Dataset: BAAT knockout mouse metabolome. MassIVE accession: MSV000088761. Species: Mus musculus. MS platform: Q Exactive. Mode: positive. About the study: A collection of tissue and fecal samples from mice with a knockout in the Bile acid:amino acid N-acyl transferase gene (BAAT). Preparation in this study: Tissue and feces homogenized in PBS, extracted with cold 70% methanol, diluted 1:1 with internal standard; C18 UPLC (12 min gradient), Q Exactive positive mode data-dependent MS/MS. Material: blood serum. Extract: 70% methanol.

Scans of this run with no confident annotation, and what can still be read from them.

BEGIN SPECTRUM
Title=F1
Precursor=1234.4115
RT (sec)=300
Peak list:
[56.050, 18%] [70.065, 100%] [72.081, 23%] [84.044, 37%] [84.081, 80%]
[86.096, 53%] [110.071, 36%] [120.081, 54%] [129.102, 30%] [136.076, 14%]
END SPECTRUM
By mass alone: 136.076 C8H10NO+, 129.102 C6H13N2O+, 110.071 C5H8N3+, 86.096 C5H12N+, 84.081 C5H10N+, 84.044 C4H6NO+, 72.081 C4H10N+, 70.065 C4H8N+, 56.050 C3H6N+. Commonly read as 110.071 (histidine immonium), 86.096 (leucine or isoleucine immonium), 84.081 (lysine or pipecolate immonium), though other structures fit. No confident formula. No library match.

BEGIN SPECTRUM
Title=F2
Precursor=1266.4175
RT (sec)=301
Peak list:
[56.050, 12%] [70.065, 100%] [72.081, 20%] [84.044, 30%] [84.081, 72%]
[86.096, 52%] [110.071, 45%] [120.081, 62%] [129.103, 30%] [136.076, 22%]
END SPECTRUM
By mass alone: 136.076 C8H10NO+, 129.103 C6H13N2O+, 110.071 C5H8N3+, 86.096 C5H12N+, 84.081 C5H10N+, 84.044 C4H6NO+, 72.081 C4H10N+, 70.065 C4H8N+, 56.050 C3H6N+. Commonly read as 136.076 (tyrosine immonium), 110.071 (histidine immonium), 86.096 (leucine or isoleucine immonium), though other structures fit. No confident formula. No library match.

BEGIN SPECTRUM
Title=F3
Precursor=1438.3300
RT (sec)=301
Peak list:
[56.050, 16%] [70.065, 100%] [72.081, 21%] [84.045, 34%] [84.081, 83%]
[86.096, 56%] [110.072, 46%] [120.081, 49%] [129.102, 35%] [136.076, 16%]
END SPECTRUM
By mass alone: 136.076 C8H10NO+, 129.102 C6H13N2O+, 110.072 C5H8N3+, 86.096 C5H12N+, 84.081 C5H10N+, 84.045 C4H6NO+, 72.081 C4H10N+, 70.065 C4H8N+, 56.050 C3H6N+. Commonly read as 136.076 (tyrosine immonium), 110.072 (histidine immonium), 86.096 (leucine or isoleucine immonium), though other structures fit. No confident formula. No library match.

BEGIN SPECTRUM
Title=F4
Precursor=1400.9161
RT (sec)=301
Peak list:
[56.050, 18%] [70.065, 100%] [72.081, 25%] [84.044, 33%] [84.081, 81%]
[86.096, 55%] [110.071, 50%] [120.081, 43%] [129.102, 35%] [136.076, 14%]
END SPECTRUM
By mass alone: 136.076 C8H10NO+, 129.102 C6H13N2O+, 110.071 C5H8N3+, 86.096 C5H12N+, 84.081 C5H10N+, 84.044 C4H6NO+, 72.081 C4H10N+, 70.065 C4H8N+, 56.050 C3H6N+. Commonly read as 110.071 (histidine immonium), 86.096 (leucine or isoleucine immonium), 84.081 (lysine or pipecolate immonium), though other structures fit. No confident formula. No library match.

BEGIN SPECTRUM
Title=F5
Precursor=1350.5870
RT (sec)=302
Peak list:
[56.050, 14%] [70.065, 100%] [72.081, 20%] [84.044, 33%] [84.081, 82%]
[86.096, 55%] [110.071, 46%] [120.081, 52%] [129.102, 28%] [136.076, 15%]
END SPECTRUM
By mass alone: 136.076 C8H10NO+, 129.102 C6H13N2O+, 110.071 C5H8N3+, 86.096 C5H12N+, 84.081 C5H10N+, 84.044 C4H6NO+, 72.081 C4H10N+, 70.065 C4H8N+, 56.050 C3H6N+. Commonly read as 110.071 (histidine immonium), 86.096 (leucine or isoleucine immonium), 84.081 (lysine or pipecolate immonium), though other structures fit. No confident formula. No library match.

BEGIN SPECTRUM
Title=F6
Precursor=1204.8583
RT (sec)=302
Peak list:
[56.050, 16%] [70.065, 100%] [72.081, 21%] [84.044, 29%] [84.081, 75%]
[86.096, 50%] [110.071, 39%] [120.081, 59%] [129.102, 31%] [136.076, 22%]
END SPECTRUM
By mass alone: 136.076 C8H10NO+, 129.102 C6H13N2O+, 110.071 C5H8N3+, 86.096 C5H12N+, 84.081 C5H10N+, 84.044 C4H6NO+, 72.081 C4H10N+, 70.065 C4H8N+, 56.050 C3H6N+. Commonly read as 136.076 (tyrosine immonium), 110.071 (histidine immonium), 86.096 (leucine or isoleucine immonium), though other structures fit. No confident formula. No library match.

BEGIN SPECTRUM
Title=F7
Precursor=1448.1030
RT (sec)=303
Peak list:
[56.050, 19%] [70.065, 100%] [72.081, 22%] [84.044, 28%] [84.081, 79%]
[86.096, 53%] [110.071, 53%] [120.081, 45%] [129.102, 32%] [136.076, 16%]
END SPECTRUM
By mass alone: 136.076 C8H10NO+, 129.102 C6H13N2O+, 110.071 C5H8N3+, 86.096 C5H12N+, 84.081 C5H10N+, 84.044 C4H6NO+, 72.081 C4H10N+, 70.065 C4H8N+, 56.050 C3H6N+. Commonly read as 136.076 (tyrosine immonium), 110.071 (histidine immonium), 86.096 (leucine or isoleucine immonium), though other structures fit. No confident formula. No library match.

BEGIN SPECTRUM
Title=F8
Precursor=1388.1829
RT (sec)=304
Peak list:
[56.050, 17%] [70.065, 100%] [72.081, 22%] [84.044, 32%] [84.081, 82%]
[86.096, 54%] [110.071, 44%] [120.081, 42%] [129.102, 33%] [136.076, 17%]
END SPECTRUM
By mass alone: 136.076 C8H10NO+, 129.102 C6H13N2O+, 110.071 C5H8N3+, 86.096 C5H12N+, 84.081 C5H10N+, 84.044 C4H6NO+, 72.081 C4H10N+, 70.065 C4H8N+, 56.050 C3H6N+. Commonly read as 136.076 (tyrosine immonium), 110.071 (histidine immonium), 86.096 (leucine or isoleucine immonium), though other structures fit. No confident formula. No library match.

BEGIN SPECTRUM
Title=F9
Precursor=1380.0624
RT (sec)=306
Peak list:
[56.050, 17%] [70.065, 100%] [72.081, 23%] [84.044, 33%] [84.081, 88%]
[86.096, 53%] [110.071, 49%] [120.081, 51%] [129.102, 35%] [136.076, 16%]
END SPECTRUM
By mass alone: 136.076 C8H10NO+, 129.102 C6H13N2O+, 110.071 C5H8N3+, 86.096 C5H12N+, 84.081 C5H10N+, 84.044 C4H6NO+, 72.081 C4H10N+, 70.065 C4H8N+, 56.050 C3H6N+. Commonly read as 136.076 (tyrosine immonium), 110.071 (histidine immonium), 86.096 (leucine or isoleucine immonium), though other structures fit. No confident formula. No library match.

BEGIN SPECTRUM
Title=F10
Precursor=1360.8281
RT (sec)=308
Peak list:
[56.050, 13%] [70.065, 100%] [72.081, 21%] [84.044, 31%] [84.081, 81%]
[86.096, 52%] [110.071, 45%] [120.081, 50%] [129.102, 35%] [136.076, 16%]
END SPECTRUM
By mass alone: 129.102 C6H13N2O+, 110.071 C5H8N3+, 86.096 C5H12N+, 84.081 C5H10N+, 84.044 C4H6NO+, 72.081 C4H10N+, 70.065 C4H8N+, 56.050 C3H6N+. Commonly read as 110.071 (histidine immonium), 86.096 (leucine or isoleucine immonium), 84.081 (lysine or pipecolate immonium), though other structures fit. No confident formula. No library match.

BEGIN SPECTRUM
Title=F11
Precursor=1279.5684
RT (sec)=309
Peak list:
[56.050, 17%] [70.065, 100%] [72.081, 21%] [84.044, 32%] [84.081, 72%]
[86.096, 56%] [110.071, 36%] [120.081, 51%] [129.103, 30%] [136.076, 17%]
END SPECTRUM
Ion formula probably C63H80KN14O13+. Another ion of the same compound would help confirm this. Estimated probability 0.65.
Peak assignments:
  136.076 C8H10NO+
  129.103 C6H13N2O+
  110.071 C5H8N3+
  86.096 C5H12N+
  84.081 C5H10N+
  84.044 C4H6NO+
  72.081 C4H10N+
  70.065 C4H8N+
  56.050 C3H6N+

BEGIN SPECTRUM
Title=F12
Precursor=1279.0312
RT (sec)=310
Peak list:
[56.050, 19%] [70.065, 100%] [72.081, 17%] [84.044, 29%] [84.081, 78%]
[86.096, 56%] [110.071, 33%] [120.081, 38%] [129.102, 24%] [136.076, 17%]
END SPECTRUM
By mass alone: 136.076 C8H10NO+, 129.102 C6H13N2O+, 110.071 C5H8N3+, 86.096 C5H12N+, 84.081 C5H10N+, 84.044 C4H6NO+, 72.081 C4H10N+, 70.065 C4H8N+, 56.050 C3H6N+. Commonly read as 136.076 (tyrosine immonium), 110.071 (histidine immonium), 86.096 (leucine or isoleucine immonium), though other structures fit. No confident formula. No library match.

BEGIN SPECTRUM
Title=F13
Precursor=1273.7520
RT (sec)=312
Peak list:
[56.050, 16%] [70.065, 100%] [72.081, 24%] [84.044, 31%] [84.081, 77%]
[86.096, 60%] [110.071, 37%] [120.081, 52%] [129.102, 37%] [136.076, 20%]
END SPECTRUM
By mass alone: 136.076 C8H10NO+, 129.102 C6H13N2O+, 110.071 C5H8N3+, 86.096 C5H12N+, 84.081 C5H10N+, 84.044 C4H6NO+, 72.081 C4H10N+, 70.065 C4H8N+, 56.050 C3H6N+. Commonly read as 136.076 (tyrosine immonium), 110.071 (histidine immonium), 86.096 (leucine or isoleucine immonium), though other structures fit. No confident formula. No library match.

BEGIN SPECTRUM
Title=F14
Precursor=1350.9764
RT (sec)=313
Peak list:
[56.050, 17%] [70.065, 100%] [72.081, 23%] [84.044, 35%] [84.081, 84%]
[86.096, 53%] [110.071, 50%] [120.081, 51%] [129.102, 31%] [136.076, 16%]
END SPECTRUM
By mass alone: 136.076 C8H10NO+, 129.102 C6H13N2O+, 110.071 C5H8N3+, 86.096 C5H12N+, 84.081 C5H10N+, 84.044 C4H6NO+, 72.081 C4H10N+, 70.065 C4H8N+, 56.050 C3H6N+. Commonly read as 136.076 (tyrosine immonium), 110.071 (histidine immonium), 86.096 (leucine or isoleucine immonium), though other structures fit. No confident formula. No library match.

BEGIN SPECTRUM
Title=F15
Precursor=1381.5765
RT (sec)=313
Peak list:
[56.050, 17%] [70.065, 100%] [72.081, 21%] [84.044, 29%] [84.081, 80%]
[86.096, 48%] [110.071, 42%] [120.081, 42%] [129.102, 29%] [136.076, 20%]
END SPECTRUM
By mass alone: 136.076 C8H10NO+, 129.102 C6H13N2O+, 110.071 C5H8N3+, 86.096 C5H12N+, 84.081 C5H10N+, 84.044 C4H6NO+, 72.081 C4H10N+, 70.065 C4H8N+, 56.050 C3H6N+. Commonly read as 136.076 (tyrosine immonium), 110.071 (histidine immonium), 86.096 (leucine or isoleucine immonium), though other structures fit. No confident formula. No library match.

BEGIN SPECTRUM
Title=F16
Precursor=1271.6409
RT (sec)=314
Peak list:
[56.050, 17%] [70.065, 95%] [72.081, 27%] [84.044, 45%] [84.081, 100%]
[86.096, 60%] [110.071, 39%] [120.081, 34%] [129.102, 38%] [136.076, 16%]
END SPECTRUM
By mass alone: 136.076 C8H10NO+, 129.102 C6H13N2O+, 110.071 C5H8N3+, 86.096 C5H12N+, 84.081 C5H10N+, 84.044 C4H6NO+, 72.081 C4H10N+, 70.065 C4H8N+, 56.050 C3H6N+. Commonly read as 136.076 (tyrosine immonium), 110.071 (histidine immonium), 86.096 (leucine or isoleucine immonium), though other structures fit. No confident formula. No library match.

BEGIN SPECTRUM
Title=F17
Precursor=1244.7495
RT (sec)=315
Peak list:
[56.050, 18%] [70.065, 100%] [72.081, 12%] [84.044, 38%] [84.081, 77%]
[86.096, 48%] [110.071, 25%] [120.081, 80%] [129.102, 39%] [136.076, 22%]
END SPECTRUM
By mass alone: 136.076 C8H10NO+, 129.102 C6H13N2O+, 110.071 C5H8N3+, 86.096 C5H12N+, 84.081 C5H10N+, 84.044 C4H6NO+, 72.081 C4H10N+, 70.065 C4H8N+, 56.050 C3H6N+. Commonly read as 136.076 (tyrosine immonium), 110.071 (histidine immonium), 86.096 (leucine or isoleucine immonium), though other structures fit. No confident formula. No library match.

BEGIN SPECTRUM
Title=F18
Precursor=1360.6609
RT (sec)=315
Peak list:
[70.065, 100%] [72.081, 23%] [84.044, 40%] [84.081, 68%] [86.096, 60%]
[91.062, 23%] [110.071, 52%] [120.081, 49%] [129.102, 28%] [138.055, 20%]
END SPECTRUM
By mass alone: 138.055 C7H8NO2+, 129.102 C6H13N2O+, 110.071 C5H8N3+, 86.096 C5H12N+, 84.081 C5H10N+, 84.044 C4H6NO+, 72.081 C4H10N+, 70.065 C4H8N+. Commonly read as 110.071 (histidine immonium), 86.096 (leucine or isoleucine immonium), 84.081 (lysine or pipecolate immonium), though other structures fit. No confident formula. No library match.

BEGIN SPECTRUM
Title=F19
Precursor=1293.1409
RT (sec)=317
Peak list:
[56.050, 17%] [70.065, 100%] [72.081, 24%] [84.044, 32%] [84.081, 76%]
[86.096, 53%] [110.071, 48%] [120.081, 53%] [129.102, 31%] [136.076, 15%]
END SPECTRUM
By mass alone: 136.076 C8H10NO+, 129.102 C6H13N2O+, 110.071 C5H8N3+, 86.096 C5H12N+, 84.081 C5H10N+, 84.044 C4H6NO+, 72.081 C4H10N+, 70.065 C4H8N+, 56.050 C3H6N+. Commonly read as 136.076 (tyrosine immonium), 110.071 (histidine immonium), 86.096 (leucine or isoleucine immonium), though other structures fit. No confident formula. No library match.

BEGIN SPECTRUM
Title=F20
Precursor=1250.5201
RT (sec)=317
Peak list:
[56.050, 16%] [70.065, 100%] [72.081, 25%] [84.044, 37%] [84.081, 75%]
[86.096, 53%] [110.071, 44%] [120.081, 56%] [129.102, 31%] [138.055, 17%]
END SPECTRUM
By mass alone: 138.055 C7H8NO2+, 129.102 C6H13N2O+, 110.071 C5H8N3+, 86.096 C5H12N+, 84.081 C5H10N+, 84.044 C4H6NO+, 72.081 C4H10N+, 70.065 C4H8N+, 56.050 C3H6N+. Commonly read as 110.071 (histidine immonium), 86.096 (leucine or isoleucine immonium), 84.081 (lysine or pipecolate immonium), though other structures fit. No confident formula. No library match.

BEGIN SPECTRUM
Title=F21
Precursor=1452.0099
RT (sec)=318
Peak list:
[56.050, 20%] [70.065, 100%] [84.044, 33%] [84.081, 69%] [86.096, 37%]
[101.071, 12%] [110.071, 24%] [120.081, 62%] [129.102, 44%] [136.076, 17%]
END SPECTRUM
By mass alone: 136.076 C8H10NO+, 129.102 C6H13N2O+, 110.071 C5H8N3+, 101.071 C4H9N2O+, 86.096 C5H12N+, 84.081 C5H10N+, 84.044 C4H6NO+, 70.065 C4H8N+, 56.050 C3H6N+. Commonly read as 136.076 (tyrosine immonium), 110.071 (histidine immonium), 86.096 (leucine or isoleucine immonium), though other structures fit. No confident formula. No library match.

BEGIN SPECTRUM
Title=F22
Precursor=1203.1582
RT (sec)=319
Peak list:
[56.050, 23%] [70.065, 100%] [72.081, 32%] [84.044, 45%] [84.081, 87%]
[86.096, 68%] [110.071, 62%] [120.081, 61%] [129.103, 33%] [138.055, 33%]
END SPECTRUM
By mass alone: 138.055 C7H8NO2+, 129.103 C6H13N2O+, 110.071 C5H8N3+, 86.096 C5H12N+, 84.081 C5H10N+, 84.044 C4H6NO+, 72.081 C4H10N+, 70.065 C4H8N+, 56.050 C3H6N+. Commonly read as 110.071 (histidine immonium), 86.096 (leucine or isoleucine immonium), 84.081 (lysine or pipecolate immonium), though other structures fit. No confident formula. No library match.

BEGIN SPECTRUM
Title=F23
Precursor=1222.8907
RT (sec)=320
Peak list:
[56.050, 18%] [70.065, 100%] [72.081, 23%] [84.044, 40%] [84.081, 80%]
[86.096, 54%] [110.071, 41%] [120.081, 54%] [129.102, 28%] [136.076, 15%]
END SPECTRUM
By mass alone: 136.076 C8H10NO+, 129.102 C6H13N2O+, 110.071 C5H8N3+, 86.096 C5H12N+, 84.081 C5H10N+, 84.044 C4H6NO+, 72.081 C4H10N+, 70.065 C4H8N+, 56.050 C3H6N+. Commonly read as 110.071 (histidine immonium), 86.096 (leucine or isoleucine immonium), 84.081 (lysine or pipecolate immonium), though other structures fit. No confident formula. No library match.

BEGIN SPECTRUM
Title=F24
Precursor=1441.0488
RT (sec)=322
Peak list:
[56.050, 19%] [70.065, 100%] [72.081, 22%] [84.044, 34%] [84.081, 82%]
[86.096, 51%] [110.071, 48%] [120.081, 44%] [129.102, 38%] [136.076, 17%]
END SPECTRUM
By mass alone: 136.076 C8H10NO+, 129.102 C6H13N2O+, 110.071 C5H8N3+, 86.096 C5H12N+, 84.081 C5H10N+, 84.044 C4H6NO+, 72.081 C4H10N+, 70.065 C4H8N+, 56.050 C3H6N+. Commonly read as 136.076 (tyrosine immonium), 110.071 (histidine immonium), 86.096 (leucine or isoleucine immonium), though other structures fit. No confident formula. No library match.

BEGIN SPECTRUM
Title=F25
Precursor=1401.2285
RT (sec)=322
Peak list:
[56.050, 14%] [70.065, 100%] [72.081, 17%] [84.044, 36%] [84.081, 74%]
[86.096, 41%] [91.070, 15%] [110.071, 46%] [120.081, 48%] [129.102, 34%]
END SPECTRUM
By mass alone: 129.102 C6H13N2O+, 110.071 C5H8N3+, 86.096 C5H12N+, 84.081 C5H10N+, 84.044 C4H6NO+, 72.081 C4H10N+, 70.065 C4H8N+, 56.050 C3H6N+. Commonly read as 110.071 (histidine immonium), 86.096 (leucine or isoleucine immonium), 84.081 (lysine or pipecolate immonium), though other structures fit. No confident formula. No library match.

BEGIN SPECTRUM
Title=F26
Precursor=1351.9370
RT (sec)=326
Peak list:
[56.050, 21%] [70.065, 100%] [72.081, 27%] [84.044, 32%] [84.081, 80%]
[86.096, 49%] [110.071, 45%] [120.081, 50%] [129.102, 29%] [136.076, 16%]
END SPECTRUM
By mass alone: 136.076 C8H10NO+, 129.102 C6H13N2O+, 110.071 C5H8N3+, 86.096 C5H12N+, 84.081 C5H10N+, 84.044 C4H6NO+, 72.081 C4H10N+, 70.065 C4H8N+, 56.050 C3H6N+. Commonly read as 136.076 (tyrosine immonium), 110.071 (histidine immonium), 86.096 (leucine or isoleucine immonium), though other structures fit. No confident formula. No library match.

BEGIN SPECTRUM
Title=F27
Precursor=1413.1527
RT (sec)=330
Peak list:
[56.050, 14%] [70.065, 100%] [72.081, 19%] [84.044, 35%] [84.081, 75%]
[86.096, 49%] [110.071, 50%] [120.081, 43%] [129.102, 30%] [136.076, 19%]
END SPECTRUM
By mass alone: 136.076 C8H10NO+, 129.102 C6H13N2O+, 110.071 C5H8N3+, 86.096 C5H12N+, 84.081 C5H10N+, 84.044 C4H6NO+, 72.081 C4H10N+, 70.065 C4H8N+, 56.050 C3H6N+. Commonly read as 136.076 (tyrosine immonium), 110.071 (histidine immonium), 86.096 (leucine or isoleucine immonium), though other structures fit. No confident formula. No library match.

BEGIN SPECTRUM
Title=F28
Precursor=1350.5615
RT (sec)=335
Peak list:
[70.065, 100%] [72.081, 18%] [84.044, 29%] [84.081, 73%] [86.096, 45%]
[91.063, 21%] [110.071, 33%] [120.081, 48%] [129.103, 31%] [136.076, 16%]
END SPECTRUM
By mass alone: 136.076 C8H10NO+, 129.103 C6H13N2O+, 110.071 C5H8N3+, 86.096 C5H12N+, 84.081 C5H10N+, 84.044 C4H6NO+, 72.081 C4H10N+, 70.065 C4H8N+. Commonly read as 136.076 (tyrosine immonium), 110.071 (histidine immonium), 86.096 (leucine or isoleucine immonium), though other structures fit. No confident formula. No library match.

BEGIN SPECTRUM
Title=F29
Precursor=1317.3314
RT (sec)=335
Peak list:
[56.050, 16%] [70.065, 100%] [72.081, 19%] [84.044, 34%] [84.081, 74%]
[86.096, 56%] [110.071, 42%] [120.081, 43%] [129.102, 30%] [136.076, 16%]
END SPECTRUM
By mass alone: 136.076 C8H10NO+, 129.102 C6H13N2O+, 110.071 C5H8N3+, 86.096 C5H12N+, 84.081 C5H10N+, 84.044 C4H6NO+, 72.081 C4H10N+, 70.065 C4H8N+, 56.050 C3H6N+. Commonly read as 136.076 (tyrosine immonium), 110.071 (histidine immonium), 86.096 (leucine or isoleucine immonium), though other structures fit. No confident formula. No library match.

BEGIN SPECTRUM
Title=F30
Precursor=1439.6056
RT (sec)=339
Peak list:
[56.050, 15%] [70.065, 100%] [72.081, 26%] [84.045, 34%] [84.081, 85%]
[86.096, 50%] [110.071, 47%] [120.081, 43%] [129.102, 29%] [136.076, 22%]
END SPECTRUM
By mass alone: 136.076 C8H10NO+, 129.102 C6H13N2O+, 110.071 C5H8N3+, 86.096 C5H12N+, 84.081 C5H10N+, 84.045 C4H6NO+, 72.081 C4H10N+, 70.065 C4H8N+, 56.050 C3H6N+. Commonly read as 136.076 (tyrosine immonium), 110.071 (histidine immonium), 86.096 (leucine or isoleucine immonium), though other structures fit. No confident formula. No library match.

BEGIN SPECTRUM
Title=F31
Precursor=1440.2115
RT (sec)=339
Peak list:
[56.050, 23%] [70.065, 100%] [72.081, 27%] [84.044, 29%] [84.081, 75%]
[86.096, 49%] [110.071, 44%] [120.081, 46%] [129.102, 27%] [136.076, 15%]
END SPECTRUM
By mass alone: 129.102 C6H13N2O+, 110.071 C5H8N3+, 86.096 C5H12N+, 84.081 C5H10N+, 84.044 C4H6NO+, 72.081 C4H10N+, 70.065 C4H8N+, 56.050 C3H6N+. Commonly read as 110.071 (histidine immonium), 86.096 (leucine or isoleucine immonium), 84.081 (lysine or pipecolate immonium), though other structures fit. No confident formula. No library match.

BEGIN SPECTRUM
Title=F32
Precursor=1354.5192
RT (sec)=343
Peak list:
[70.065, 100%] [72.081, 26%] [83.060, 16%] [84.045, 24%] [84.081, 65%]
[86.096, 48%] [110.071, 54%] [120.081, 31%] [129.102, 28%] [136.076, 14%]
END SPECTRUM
By mass alone: 136.076 C8H10NO+, 129.102 C6H13N2O+, 110.071 C5H8N3+, 86.096 C5H12N+, 84.081 C5H10N+, 84.045 C4H6NO+, 83.060 C4H7N2+, 72.081 C4H10N+, 70.065 C4H8N+. Commonly read as 110.071 (histidine immonium), 86.096 (leucine or isoleucine immonium), 84.081 (lysine or pipecolate immonium), though other structures fit. No confident formula. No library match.

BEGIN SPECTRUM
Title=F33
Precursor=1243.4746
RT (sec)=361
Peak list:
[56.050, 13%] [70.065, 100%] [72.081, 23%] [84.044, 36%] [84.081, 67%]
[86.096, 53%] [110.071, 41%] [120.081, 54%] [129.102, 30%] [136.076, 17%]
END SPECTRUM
By mass alone: 136.076 C8H10NO+, 129.102 C6H13N2O+, 110.071 C5H8N3+, 86.096 C5H12N+, 84.081 C5H10N+, 84.044 C4H6NO+, 72.081 C4H10N+, 70.065 C4H8N+, 56.050 C3H6N+. Commonly read as 136.076 (tyrosine immonium), 110.071 (histidine immonium), 86.096 (leucine or isoleucine immonium), though other structures fit. No confident formula. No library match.

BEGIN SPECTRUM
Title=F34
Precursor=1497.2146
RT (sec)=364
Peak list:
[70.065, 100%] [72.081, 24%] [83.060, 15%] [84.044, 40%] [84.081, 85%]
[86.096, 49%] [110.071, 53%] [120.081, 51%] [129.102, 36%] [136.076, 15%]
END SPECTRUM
By mass alone: 136.076 C8H10NO+, 129.102 C6H13N2O+, 110.071 C5H8N3+, 86.096 C5H12N+, 84.081 C5H10N+, 84.044 C4H6NO+, 83.060 C4H7N2+, 72.081 C4H10N+, 70.065 C4H8N+. Commonly read as 136.076 (tyrosine immonium), 110.071 (histidine immonium), 86.096 (leucine or isoleucine immonium), though other structures fit. No confident formula. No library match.
